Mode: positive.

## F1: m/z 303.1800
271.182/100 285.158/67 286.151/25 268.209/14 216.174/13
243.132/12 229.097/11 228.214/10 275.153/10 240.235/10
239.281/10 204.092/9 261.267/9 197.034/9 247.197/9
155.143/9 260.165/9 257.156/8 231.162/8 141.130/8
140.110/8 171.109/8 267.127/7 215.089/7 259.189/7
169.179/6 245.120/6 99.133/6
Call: Best ion formula, uncertain: C15H27O6+. This ion alone may not settle the call. Some main peaks are unassigned, so the spectrum may be mixed. Eluted at 258 s.

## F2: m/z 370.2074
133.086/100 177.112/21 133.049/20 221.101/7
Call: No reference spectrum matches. No confident formula. Eluted at 262 s.

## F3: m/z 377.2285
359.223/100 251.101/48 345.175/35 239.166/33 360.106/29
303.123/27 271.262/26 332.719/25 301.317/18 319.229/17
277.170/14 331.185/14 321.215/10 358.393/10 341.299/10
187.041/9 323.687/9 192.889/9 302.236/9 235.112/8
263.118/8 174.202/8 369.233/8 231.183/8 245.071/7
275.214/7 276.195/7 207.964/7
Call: Best ion formula, uncertain: C20H34NaO5+. Eluted at 264 s.

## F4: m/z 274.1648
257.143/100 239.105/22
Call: Ion formula C13H24NO5+; adduct and structure open. A better scan would help confirm this. Some main peaks are unassigned, so the spectrum may be mixed. Eluted at 268 s.

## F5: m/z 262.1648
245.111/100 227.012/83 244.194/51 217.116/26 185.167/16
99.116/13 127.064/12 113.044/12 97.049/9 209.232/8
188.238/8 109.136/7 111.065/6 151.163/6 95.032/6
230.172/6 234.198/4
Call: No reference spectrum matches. No confident formula. By mass alone: 111.065 C4H7N4+, 99.116 C7H15+. Eluted at 275 s.

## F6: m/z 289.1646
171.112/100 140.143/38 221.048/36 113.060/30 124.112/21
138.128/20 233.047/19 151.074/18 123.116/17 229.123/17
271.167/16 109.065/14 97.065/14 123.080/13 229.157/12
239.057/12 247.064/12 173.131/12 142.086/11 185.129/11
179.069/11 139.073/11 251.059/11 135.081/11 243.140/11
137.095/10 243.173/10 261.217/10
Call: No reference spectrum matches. No confident formula. By mass alone: 140.143 C9H18N+, 138.128 C9H16N+, 124.112 C8H14N+. Eluted at 278 s.

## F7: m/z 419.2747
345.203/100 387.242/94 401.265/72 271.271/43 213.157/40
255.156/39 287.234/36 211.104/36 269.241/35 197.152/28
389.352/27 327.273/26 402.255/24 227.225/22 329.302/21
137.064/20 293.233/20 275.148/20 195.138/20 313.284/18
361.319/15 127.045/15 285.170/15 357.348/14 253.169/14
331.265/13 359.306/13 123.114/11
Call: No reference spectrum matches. No confident formula. Mass differences fit H2O to 401.265, C5H8O4 to 287.234. Eluted at 291 s.

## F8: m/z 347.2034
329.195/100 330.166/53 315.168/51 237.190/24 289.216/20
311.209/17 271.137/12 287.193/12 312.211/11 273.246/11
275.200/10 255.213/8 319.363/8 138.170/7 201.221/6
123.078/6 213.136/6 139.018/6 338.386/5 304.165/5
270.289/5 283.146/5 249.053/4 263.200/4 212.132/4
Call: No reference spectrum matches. No confident formula. Eluted at 309 s.

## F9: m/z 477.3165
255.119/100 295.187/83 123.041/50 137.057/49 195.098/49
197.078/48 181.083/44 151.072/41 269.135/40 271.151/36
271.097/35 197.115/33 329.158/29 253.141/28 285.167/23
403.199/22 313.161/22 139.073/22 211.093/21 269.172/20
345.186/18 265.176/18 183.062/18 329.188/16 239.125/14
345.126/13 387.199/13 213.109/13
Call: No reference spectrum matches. Tentative formulas, best first: C26H46NaO6+ (87% of fragment height). Eluted at 315 s.

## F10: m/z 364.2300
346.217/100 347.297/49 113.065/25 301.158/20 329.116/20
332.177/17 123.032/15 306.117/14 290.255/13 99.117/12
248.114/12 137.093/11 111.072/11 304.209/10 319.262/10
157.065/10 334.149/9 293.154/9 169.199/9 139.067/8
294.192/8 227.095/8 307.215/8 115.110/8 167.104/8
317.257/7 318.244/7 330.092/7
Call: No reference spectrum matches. No confident formula. Mass differences fit C2H4O2 to 304.209. By mass alone: 99.117 C7H15+. Eluted at 317 s.

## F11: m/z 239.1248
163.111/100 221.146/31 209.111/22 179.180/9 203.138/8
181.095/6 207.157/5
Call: Best ion formula, uncertain: C11H20NaO4+. Eluted at 320 s.
Peaks: 163.111 C11H15O+ loss of H5NaO3

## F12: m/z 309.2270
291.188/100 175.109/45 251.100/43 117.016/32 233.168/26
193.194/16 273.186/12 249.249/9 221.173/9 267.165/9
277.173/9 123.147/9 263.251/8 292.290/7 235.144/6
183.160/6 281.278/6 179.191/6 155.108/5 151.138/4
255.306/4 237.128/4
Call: Best ion formula, uncertain: C15H33O6+. A better scan would help confirm this. Some main peaks are unassigned, so the spectrum may be mixed. Eluted at 325 s.

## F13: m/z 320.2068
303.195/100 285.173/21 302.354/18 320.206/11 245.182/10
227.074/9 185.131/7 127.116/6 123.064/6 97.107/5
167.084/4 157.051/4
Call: Ion formula C15H30NO6+; adduct and structure open. A better scan would help confirm this. Some main peaks are unassigned, so the spectrum may be mixed. Eluted at 327 s.

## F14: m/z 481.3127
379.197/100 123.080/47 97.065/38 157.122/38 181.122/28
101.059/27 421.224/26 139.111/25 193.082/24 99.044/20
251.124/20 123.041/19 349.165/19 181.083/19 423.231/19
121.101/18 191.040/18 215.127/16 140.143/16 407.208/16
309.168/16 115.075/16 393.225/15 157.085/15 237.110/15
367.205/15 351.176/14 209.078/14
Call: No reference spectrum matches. No confident formula. By mass alone: 140.143 C9H18N+, 121.101 C9H13+. Eluted at 332 s.

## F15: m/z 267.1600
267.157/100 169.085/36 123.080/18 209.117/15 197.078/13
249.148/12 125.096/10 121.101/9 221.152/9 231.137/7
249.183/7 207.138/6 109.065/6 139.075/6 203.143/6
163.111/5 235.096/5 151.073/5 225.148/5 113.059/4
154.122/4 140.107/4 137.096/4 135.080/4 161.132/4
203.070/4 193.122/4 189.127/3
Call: Ion C15H23O4+, likely [M+H]+ of C15H22O4; structure open. Eluted at 337 s.
Peaks: 267.157 precursor | 249.148 C15H21O3+ loss of H2O | 231.137 C15H19O2+ loss of 2 H2O | 225.148 C13H21O3+ loss of C2H2O | 221.152 C14H21O2+ loss of CH2O2 | 209.117 C12H17O3+ loss of C3H6O | 207.138 C13H19O2+ loss of C2H4O2 | 203.143 C14H19O+ loss of CH2O2 + H2O | 193.122 C12H17O2+ loss of C3H6O2 | 189.127 C13H17O+ loss of C2H6O3 | 169.085 C9H13O3+ loss of C6H10O | 163.111 C11H15O+ | 161.132 C12H17+ | 139.075 C8H11O2+ | 137.096 C9H13O+ | 135.080 C9H11O+ | 125.096 C8H13O+ | 123.080 C8H11O+ | 121.101 C9H13+ | 113.059 C6H9O2+ | 109.065 C7H9O+

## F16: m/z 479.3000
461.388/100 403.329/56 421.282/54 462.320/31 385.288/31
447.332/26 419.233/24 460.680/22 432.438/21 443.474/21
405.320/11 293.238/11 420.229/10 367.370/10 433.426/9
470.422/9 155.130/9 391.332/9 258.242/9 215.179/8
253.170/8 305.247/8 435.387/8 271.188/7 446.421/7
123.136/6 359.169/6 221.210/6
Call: Best ion formula, uncertain: C27H43O7+. A better scan would help confirm this. Some main peaks are unassigned, so the spectrum may be mixed. Eluted at 339 s.

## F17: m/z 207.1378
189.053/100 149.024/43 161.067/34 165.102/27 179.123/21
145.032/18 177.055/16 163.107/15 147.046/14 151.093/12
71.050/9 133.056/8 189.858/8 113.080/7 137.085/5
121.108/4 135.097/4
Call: Ion formula C13H19O2+; adduct and structure open. A better scan would help confirm this. Some main peaks are unassigned, so the spectrum may be mixed. Eluted at 350 s.

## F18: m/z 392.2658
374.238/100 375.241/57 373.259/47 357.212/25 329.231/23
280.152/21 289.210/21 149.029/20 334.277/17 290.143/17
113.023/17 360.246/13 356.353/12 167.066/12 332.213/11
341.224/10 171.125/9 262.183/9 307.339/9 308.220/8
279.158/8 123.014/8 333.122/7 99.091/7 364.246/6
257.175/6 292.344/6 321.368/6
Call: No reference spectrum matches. No confident formula. Mass differences fit NH3 to 375.241. By mass alone: 113.023 C5H5O3+, 99.091 C5H11N2+. Eluted at 351 s.

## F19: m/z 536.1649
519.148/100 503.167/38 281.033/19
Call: Reads as siloxane background ion. A better scan would help confirm this. Eluted at 356 s.

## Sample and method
Organism or sample type: Homo sapiens
Acquired on: LTQ Orbitrap Velos
Method: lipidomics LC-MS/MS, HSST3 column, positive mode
Treatment: icMERS-CoV infection
Time: 36 h
Material: primary lung fibroblasts
Title: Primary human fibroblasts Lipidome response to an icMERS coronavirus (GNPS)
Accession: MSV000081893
